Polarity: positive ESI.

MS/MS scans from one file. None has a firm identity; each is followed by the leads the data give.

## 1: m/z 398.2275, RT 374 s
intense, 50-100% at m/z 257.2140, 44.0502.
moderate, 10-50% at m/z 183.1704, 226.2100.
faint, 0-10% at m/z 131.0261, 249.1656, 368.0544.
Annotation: Ion formula probably C17H37NO7P+.

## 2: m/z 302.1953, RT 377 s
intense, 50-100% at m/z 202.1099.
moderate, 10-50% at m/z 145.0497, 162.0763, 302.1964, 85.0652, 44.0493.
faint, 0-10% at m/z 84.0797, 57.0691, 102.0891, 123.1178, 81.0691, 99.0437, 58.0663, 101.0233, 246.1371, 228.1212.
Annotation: Composition C15H28NO5+; not identified further.

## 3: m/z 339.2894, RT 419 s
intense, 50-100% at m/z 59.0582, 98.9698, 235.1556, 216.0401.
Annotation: Composition C21H39O3+; not identified further. This scan alone may not settle the call. Much of the strong signal is not assigned to this ion.

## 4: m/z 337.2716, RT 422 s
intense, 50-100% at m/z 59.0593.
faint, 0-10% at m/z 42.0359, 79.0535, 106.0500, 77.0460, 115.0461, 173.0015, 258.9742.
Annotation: Composition C21H37O3+; not identified further. This scan alone may not settle the call. Much of the strong signal is not assigned to this ion.

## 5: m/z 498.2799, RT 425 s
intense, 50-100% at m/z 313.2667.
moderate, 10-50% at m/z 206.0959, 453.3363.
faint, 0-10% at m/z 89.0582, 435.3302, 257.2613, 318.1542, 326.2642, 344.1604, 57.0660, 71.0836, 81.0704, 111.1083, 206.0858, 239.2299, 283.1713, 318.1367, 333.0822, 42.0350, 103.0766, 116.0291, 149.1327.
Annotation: Probably LPS 16:0, C22H44NO9P, as [M+H]+. Confidence 0.74.
Peak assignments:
  89.0582 = C4H9O2+

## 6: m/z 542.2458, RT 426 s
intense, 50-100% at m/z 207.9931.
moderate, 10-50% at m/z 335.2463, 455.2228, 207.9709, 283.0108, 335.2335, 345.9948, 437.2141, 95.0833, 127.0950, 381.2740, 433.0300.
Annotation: Tentatively the lipid LPS 18:3 (C24H42NO9P, [M+Na]+). This ion alone may not settle the call. Confidence 0.64.

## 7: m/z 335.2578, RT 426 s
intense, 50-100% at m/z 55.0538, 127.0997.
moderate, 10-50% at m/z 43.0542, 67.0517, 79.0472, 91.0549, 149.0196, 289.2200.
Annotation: Composition C21H35O3+; not identified further. This scan alone may not settle the call. Much of the strong signal is not assigned to this ion.

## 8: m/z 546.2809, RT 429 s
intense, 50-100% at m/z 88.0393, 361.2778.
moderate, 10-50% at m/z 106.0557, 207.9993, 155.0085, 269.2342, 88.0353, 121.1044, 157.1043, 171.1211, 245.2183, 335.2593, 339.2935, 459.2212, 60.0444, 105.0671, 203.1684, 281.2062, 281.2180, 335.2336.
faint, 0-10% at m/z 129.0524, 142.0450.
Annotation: C24H46NNaO9P+; most likely C24H46NO9P as [M+Na]+. No structure assigned. Class: Glycerophospholipids. This scan alone may not settle the call. Confidence 0.78.
Peak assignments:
  335.2593 = C21H35O3+
  281.2062 = C15H30NaO3+
  129.0524 = C4H10NaO3+
  88.0393 = C3H6NO2+
  60.0444 = C2H6NO+

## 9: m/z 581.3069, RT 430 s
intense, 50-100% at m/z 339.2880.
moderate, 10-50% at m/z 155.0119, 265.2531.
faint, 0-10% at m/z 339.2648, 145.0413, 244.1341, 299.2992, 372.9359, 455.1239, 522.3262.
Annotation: Probably LPI 18:1, C27H51O12P, as [M+H-H2O]+. Confidence 0.72.
Peak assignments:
  339.2880 = C21H39O3+
  265.2531 = C18H33O+

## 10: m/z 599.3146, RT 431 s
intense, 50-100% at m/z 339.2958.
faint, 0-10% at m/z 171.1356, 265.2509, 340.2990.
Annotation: Ion formula probably C27H52O12P+. This ion alone may not settle the call.

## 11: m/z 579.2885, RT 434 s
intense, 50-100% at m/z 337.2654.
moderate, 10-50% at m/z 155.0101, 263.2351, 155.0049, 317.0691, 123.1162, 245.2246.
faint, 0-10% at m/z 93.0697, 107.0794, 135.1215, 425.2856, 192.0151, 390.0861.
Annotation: Ion formula probably C27H48O11P+. This ion alone may not settle the call. Confidence 0.67.
Peak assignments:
  263.2351 = C18H31O+
  245.2246 = C18H29+
  155.0101 = C3H8O5P+
  123.1162 = C9H15+
  93.0697 = C7H9+

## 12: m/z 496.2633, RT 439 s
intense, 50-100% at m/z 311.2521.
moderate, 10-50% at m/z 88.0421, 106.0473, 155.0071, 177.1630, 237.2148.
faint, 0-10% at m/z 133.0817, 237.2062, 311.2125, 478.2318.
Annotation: Ion formula probably C22H43NO9P+. Confidence 0.72.
Peak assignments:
  177.1630 = C13H21+

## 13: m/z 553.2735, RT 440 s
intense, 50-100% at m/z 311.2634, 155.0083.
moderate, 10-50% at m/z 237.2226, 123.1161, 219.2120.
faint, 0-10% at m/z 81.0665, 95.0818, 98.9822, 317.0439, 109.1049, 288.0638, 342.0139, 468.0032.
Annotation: Ion formula probably C25H46O11P+. Class: Glycerophospholipids. Confidence 0.82.
Peak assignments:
  237.2226 = C16H29O+
  219.2120 = C16H27+
  155.0083 = C3H8O5P+
  123.1161 = C9H15+
  98.9822 = H4O4P+

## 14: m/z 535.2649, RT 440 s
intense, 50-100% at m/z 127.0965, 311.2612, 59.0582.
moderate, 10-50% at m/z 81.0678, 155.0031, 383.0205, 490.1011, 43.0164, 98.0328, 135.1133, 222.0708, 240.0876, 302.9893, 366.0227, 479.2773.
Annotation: Ion formula probably C25H44O10P+. This ion alone may not settle the call. Much of the strong signal is not assigned to this ion.

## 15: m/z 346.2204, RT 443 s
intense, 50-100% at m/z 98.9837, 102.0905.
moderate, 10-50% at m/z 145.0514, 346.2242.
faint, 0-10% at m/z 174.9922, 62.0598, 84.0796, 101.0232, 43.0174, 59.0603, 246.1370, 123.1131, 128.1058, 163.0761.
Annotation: Ion formula probably C17H32NO6+. The call may need more than this one scan. Much of the strong signal is not assigned to this ion.

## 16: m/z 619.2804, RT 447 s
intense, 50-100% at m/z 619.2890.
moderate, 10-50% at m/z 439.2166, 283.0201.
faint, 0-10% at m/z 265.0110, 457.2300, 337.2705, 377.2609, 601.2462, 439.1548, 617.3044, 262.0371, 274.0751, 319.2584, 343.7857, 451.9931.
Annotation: Composition C27H49NaO12P+; not identified further.

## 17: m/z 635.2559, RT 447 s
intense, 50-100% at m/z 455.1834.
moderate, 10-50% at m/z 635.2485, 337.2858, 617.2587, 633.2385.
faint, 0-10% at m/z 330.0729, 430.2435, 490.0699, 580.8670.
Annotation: Tentatively the lipid LPI 18:2 (C27H49O12P, [M+K]+). This ion alone may not settle the call. Confidence 0.64.

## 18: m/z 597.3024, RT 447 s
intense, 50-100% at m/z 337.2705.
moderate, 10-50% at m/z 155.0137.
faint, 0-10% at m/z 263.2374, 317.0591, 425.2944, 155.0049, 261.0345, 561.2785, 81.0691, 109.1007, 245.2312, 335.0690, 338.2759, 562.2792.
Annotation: Tentatively the lipid LPI 18:2 (C27H49O12P, [M+H]+). Confidence 0.70.
Peak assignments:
  337.2705 = C21H37O3+
  263.2374 = C18H31O+

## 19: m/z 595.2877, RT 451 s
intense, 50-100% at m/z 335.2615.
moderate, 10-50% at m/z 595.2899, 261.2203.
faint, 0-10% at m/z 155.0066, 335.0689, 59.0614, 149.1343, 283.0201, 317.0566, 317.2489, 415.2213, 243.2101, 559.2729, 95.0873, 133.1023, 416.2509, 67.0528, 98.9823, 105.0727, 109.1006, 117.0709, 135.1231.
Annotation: Ion formula probably C27H48O12P+. This ion alone may not settle the call. Confidence 0.62.
Peak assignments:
  595.2899 = precursor
  415.2213 = C21H36O6P+
  335.2615 = C21H35O3+
  317.2489 = C21H33O2+
  261.2203 = C18H29O+

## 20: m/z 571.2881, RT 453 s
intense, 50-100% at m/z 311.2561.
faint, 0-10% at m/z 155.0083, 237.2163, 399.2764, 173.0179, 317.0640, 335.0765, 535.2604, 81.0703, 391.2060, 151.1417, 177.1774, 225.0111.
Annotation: Tentatively the lipid LPI 16:1 (C25H47O12P, [M+H]+). Confidence 0.62.
Peak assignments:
  399.2764 = C22H39O6+
  311.2561 = C19H35O3+
  155.0083 = C3H8O5P+

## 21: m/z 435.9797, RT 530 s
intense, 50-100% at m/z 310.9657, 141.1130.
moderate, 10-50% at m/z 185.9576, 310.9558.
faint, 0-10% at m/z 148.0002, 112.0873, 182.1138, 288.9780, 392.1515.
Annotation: Reads as inorganic or metal-containing ion. Confidence 0.80.

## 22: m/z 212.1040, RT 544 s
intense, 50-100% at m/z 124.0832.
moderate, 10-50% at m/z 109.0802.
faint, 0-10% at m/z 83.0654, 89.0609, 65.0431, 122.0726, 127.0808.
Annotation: Composition C9H14N3O3+; not identified further. This scan alone may not settle the call.
